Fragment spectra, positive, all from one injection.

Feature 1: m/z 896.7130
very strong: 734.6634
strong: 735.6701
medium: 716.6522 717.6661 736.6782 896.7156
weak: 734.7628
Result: Losses from the precursor: C6H10O5 to 734.6634, C6H12O6 to 716.6522. No confident formula. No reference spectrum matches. RT 17.1 min.

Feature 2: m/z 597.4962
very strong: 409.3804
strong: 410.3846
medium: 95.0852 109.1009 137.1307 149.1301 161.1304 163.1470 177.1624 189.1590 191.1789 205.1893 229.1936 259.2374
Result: Formula candidates: C38H65N2O3+ (95% of fragment height). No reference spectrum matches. RT 17.0 min.

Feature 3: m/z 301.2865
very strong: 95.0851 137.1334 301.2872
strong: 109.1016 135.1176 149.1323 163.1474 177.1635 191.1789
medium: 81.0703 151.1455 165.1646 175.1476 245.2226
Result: Ion formula probably C22H37+. Confidence 0.79. RT 17.0 min.
Peak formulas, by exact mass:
301.2872: C22H37+ (precursor)
191.1789: C14H23+
177.1635: C13H21+
175.1476: C13H19+
165.1646: C12H21+
163.1474: C12H19+
149.1323: C11H17+
137.1334: C10H17+
135.1176: C10H15+
109.1016: C8H13+
95.0851: C7H11+
81.0703: C6H9+

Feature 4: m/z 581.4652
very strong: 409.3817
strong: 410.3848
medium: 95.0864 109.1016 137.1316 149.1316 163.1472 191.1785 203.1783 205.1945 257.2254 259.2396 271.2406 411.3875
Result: Ion formula probably C37H61N2O3+. This ion alone may not settle the call. Confidence 0.54. RT 17.0 min.
Peak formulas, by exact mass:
257.2254: C19H29+
205.1945: C15H25+
203.1783: C15H23+
191.1785: C14H23+
163.1472: C12H19+
149.1316: C11H17+
137.1316: C10H17+
109.1016: C8H13+
95.0864: C7H11+

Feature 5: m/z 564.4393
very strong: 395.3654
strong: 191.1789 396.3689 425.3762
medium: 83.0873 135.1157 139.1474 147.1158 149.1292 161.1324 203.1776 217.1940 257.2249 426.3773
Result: Likely formula C37H54O3 ([M+NH4]+, ion C37H58NO3+). Confidence 0.78. RT 17.0 min.
Peak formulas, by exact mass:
425.3762: C30H49O+
395.3654: C29H47+
257.2249: C19H29+
217.1940: C16H25+
203.1776: C15H23+
191.1789: C14H23+
161.1324: C12H17+
147.1158: C11H15+
139.1474: C10H19+
135.1157: C10H15+

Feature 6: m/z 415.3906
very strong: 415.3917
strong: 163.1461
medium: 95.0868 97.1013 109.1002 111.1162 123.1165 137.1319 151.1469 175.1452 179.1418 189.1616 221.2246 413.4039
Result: Likely formula C29H50O ([M+H]+, ion C29H51O+). Confidence 0.88. RT 17.1 min.
Peak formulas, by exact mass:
415.3917: C29H51O+ (precursor)
221.2246: C16H29+
189.1616: C14H21+
179.1418: C12H19O+
163.1461: C12H19+
151.1469: C11H19+
137.1319: C10H17+
123.1165: C9H15+
111.1162: C8H15+
109.1002: C8H13+
97.1013: C7H13+
95.0868: C7H11+

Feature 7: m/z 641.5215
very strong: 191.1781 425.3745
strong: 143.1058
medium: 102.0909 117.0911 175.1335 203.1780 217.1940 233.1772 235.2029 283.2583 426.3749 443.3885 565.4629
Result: No confident formula. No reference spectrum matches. RT 17.1 min.

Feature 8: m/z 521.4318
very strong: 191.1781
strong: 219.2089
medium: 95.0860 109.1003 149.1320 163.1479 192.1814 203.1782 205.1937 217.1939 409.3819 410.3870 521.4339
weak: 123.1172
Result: Small ions: 95.0860 C7H11+. Formula candidates: C31H57N2O4+ (88% of fragment height); C36H57O2+ (88% of fragment height). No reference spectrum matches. RT 17.0 min.

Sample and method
Source given for the study: eudicotyledons
Acquired on: Maxis II q-TOF
Preparation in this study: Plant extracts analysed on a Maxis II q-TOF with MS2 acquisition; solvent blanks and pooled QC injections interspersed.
Sample: material: main branch
Dataset: Various plant parts
